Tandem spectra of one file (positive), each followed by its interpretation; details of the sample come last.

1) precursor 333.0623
m=333.0620;h=999 C12H14N4NaO4S+ precursor
m=331.2063;h=207
m=331.1479;h=162
m=237.0661;h=119
m=235.0884;h=162
m=215.0205;h=411
m=209.0692;h=402 C11H10N2NaO+
m=197.0142;h=387 C9H6N2NaS+
m=191.0594;h=267 C5H11N4O2S+
m=181.0508;h=321
m=179.0017;h=127
m=175.1108;h=140 C10H13N3+•
m=160.9934;h=137
m=153.0915;h=119 C9H13O2+
m=150.0664;h=164
m=149.0606;h=936 C9H9O2+
m=125.0598;h=288 C7H9O2+
m=107.0849;h=176 C8H11+
m=105.0694;h=145 C8H9+
m=105.0332;h=257 C7H5O+
m=95.0480;h=138 C4H5N3+•
m=83.0497;h=147 C5H7O+
Interpretation: Likely Sulfadimethoxine, COc1cc(NS(=O)(=O)c2ccc(N)cc2)nc(OC)n1 (C12H14N4O4S, [M+Na]+). Likely class: Benzene and substituted derivatives. This ion alone may not settle the call. (p = 0.74). It comes off at 3.9 min.

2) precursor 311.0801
m=311.0800;h=158 C12H15N4O4S+ precursor
m=245.1029;h=103 C12H13N4O2+
m=230.0790;h=45
m=218.0222;h=74 C6H8N3O4S+
m=173.0581;h=77
m=157.0793;h=70
m=156.0767;h=999 C6H10N3O2+
m=156.0113;h=392 C6H6NO2S+
m=155.0686;h=82
m=154.0611;h=110 C6H8N3O2+
m=141.0531;h=41
m=108.0446;h=391 C6H6NO+
m=92.0500;h=227 C6H6N+
Interpretation: Likely Sulfadimethoxine, COc1cc(NS(=O)(=O)c2ccc(N)cc2)nc(OC)n1 (C12H14N4O4S, [M+H]+). Likely class: Benzene and substituted derivatives. (p = 0.79). It comes off at 3.9 min.
Possible structures for C12H14N4O4S [M+H]+ (probability): Sulfadimethoxine, COc1cc(NS(=O)(=O)c2ccc(N)cc2)nc(OC)n1, p=79% | sulphamoprine, COc1cc(OC)nc(NS(=O)(=O)c2ccc(N)cc2)n1, p=9% | Sulfadoxine, COc1ncnc(NS(=O)(=O)c2ccc(N)cc2)c1OC, p=5% | something else, p=7%

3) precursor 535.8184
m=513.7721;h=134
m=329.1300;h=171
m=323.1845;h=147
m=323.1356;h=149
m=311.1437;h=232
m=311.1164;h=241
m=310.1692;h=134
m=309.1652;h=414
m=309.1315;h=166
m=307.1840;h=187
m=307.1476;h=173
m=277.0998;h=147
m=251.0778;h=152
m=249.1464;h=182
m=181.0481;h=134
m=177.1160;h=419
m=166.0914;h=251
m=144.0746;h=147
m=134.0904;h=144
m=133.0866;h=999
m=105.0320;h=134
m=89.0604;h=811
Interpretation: Small ions: 133.0866 C6H13O3+, 89.0604 C4H9O2+. It comes off at 4.0 min.

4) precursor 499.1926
m=499.1938;h=480 C25H32NaO9+ precursor
m=295.0827;h=107 C14H15O7+
m=289.1407;h=246 C15H22NaO4+
m=233.0776;h=72 C11H14NaO4+
m=185.0795;h=293 C7H14NaO4+
m=169.0498;h=107 C8H9O4+
m=153.0530;h=107 C6H10NaO3+
m=152.0405;h=94
m=151.0392;h=999 C8H7O3+
Interpretation: Likely formula C25H32O9 ([M+Na]+, ion C25H32NaO9+). This ion alone may not settle the call. (p = 0.88). It comes off at 3.8 min.

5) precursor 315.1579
m=279.1375;h=116 C19H19O2+
m=261.1269;h=158 C19H17O+
m=251.1082;h=159 C17H15O2+
m=238.1006;h=113
m=237.0907;h=436 C16H13O2+
m=233.0965;h=155 C17H13O+
m=225.0919;h=219 C15H13O2+
m=224.0795;h=149
m=223.0748;h=599
m=220.0845;h=127
m=219.0824;h=141
m=213.0886;h=154
m=211.0740;h=515
m=210.0611;h=108
m=205.1004;h=105 C16H13+
m=199.0745;h=420 C13H11O2+
m=197.0573;h=107
m=195.0821;h=110
m=194.0715;h=116
m=151.0389;h=198 C8H7O3+
m=149.0598;h=999 C9H9O2+
m=105.0339;h=484 C7H5O+
Interpretation: Likely formula C19H22O4 ([M+H]+, ion C19H23O4+). (p = 0.89). It comes off at 3.8 min.

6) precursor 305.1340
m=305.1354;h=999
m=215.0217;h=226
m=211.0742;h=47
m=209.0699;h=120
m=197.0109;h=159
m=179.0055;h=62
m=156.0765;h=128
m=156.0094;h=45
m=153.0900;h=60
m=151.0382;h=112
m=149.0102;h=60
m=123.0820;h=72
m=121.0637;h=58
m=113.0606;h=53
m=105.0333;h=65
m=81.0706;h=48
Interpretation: Tentative composition C15H22NaO5+. A better scan would help confirm this. It comes off at 3.9 min.

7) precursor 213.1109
m=150.0629;h=82
m=149.0594;h=593 C9H9O2+
m=106.0376;h=119
m=105.0338;h=999 C7H5O+
m=95.0498;h=111 C6H7O+
m=77.0399;h=56
Interpretation: Likely formula C11H16O4 ([M+H]+, ion C11H17O4+). (p = 0.73). It comes off at 3.7 min.

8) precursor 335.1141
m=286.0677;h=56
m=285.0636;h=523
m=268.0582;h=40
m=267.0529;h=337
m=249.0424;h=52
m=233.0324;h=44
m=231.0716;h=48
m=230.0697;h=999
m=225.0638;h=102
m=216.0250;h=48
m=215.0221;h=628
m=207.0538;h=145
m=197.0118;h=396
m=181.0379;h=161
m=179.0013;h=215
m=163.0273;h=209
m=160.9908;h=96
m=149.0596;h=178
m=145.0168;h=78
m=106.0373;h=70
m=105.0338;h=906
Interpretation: Likely metal adduct ion. (p = 0.66). It comes off at 3.7 min.

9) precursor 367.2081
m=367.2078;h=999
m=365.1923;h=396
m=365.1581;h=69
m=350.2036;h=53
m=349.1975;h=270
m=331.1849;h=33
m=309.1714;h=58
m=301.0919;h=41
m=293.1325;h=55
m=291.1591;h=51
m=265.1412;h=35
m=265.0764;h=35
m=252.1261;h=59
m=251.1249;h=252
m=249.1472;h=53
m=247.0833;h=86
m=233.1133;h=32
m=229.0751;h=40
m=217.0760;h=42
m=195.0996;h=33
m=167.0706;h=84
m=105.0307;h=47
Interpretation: Tentative composition C18H32NaO6+. It comes off at 3.8 min.

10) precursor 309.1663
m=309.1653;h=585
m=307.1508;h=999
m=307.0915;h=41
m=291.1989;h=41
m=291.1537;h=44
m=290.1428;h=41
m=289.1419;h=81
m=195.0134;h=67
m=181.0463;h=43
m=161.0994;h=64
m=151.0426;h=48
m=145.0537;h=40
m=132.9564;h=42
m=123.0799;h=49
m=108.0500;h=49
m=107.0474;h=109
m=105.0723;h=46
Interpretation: Formula candidates: C12H25N2O7+ (score 0.23, explains 40%); C13H29N2O2S2+ (score 0.09, explains 47%). It comes off at 3.6 min.

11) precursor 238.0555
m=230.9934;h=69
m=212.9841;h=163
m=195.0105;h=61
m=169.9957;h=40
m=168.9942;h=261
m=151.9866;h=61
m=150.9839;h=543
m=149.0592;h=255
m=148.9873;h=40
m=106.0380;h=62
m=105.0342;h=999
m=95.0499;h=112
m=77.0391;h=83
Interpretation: Probably not a sample metabolite as such: iron adduct ion, FeC7H20NO2S+. A better scan would help confirm this. (p = 0.78). It comes off at 3.7 min.

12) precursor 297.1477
m=297.1494;h=220 C19H21O3+ precursor
m=279.1361;h=395
m=261.1287;h=233 C19H17O+
m=251.1064;h=291 C17H15O2+
m=247.0842;h=148
m=238.0957;h=212
m=237.0900;h=999 C16H13O2+
m=233.0948;h=282
m=225.0904;h=243 C15H13O2+
m=223.0744;h=730 C15H11O2+
m=219.0802;h=549 C16H11O+
m=215.0224;h=347
m=213.0898;h=131
m=211.0747;h=843 C14H11O2+
m=209.0941;h=158
m=199.0756;h=568 C13H11O2+
m=197.0592;h=159 C13H9O2+
m=197.0126;h=296
m=195.0801;h=401 C14H11O+
m=194.0722;h=175 C14H10O+•
m=181.0642;h=220 C13H9O+
m=165.0681;h=124
Interpretation: Likely formula C19H20O3 ([M+H]+, ion C19H21O3+). (p = 0.87). It comes off at 3.8 min.

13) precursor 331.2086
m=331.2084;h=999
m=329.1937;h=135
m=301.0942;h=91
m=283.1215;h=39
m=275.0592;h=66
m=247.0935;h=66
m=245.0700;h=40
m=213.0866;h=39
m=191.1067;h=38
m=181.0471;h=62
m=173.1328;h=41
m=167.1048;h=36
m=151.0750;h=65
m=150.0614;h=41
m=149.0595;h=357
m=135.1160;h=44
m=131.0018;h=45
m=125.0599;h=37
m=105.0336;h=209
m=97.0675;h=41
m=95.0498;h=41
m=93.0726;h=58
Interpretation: Small ions: 173.1328 C13H17+, 125.0599 C7H9O2+, 95.0498 C6H7O+. It comes off at 3.8 min.

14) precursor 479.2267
m=281.1535;h=149 C19H21O2+
m=188.1153;h=51
m=187.1110;h=286 C13H15O+
m=173.0596;h=55 C11H9O2+
m=161.0967;h=72 C11H13O+
m=149.0596;h=75 C9H9O2+
m=147.0804;h=137 C10H11O+
m=145.0648;h=55 C10H9O+
m=133.0647;h=252 C9H9O+
m=108.0527;h=71
m=107.0493;h=999 C7H7O+
Interpretation: Tentatively OCC1OC(OC(CCc2ccc(O)cc2)CC(O)CCc2ccc(O)cc2)C(O)C(O)C1O or a related isomer (C25H34O9, [M+H]+). (p = 0.60). It comes off at 3.6 min.
Possible structures for C25H34O9 [M+H]+ (probability): OCC1OC(OC(CCc2ccc(O)cc2)CC(O)CCc2ccc(O)cc2)C(O)C(O)C1O, p=60% | OCC1OC(OC(CCCCc2ccc(O)c(O)c2)CCc2ccc(O)cc2)C(O)C(O)C1O, p=5% | something else, p=35%

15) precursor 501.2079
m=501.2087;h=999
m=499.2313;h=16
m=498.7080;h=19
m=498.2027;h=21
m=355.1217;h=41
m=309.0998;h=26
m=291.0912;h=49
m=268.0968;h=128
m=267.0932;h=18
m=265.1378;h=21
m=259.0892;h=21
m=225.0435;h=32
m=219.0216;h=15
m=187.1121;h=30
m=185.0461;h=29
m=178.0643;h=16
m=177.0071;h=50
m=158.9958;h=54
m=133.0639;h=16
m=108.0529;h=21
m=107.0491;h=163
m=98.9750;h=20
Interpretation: Ion formula C25H34NaO9+; adduct and structure open. This ion alone may not settle the call. It comes off at 3.6 min.

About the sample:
Sample origin: Homo sapiens
Acquired on: maXis
Preparation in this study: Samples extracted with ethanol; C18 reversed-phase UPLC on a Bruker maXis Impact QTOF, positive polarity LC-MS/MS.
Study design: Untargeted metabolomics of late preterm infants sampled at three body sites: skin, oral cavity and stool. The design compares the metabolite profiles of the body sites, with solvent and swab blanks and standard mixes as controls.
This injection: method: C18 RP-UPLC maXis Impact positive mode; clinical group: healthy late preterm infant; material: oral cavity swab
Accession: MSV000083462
